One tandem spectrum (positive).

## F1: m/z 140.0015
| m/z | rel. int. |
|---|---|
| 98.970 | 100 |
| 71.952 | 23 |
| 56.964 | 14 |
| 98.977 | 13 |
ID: Reads as inorganic or metal-containing ion. Estimated probability 0.80. Eluted at 0.1 min.

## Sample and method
Study design: Plasma lipidomics of patients with metabolic syndrome across several clinic visits, compared with control subjects. Pooled plasma, experiment pools and lipid standards serve as quality controls.
Run type: pooled QC
Data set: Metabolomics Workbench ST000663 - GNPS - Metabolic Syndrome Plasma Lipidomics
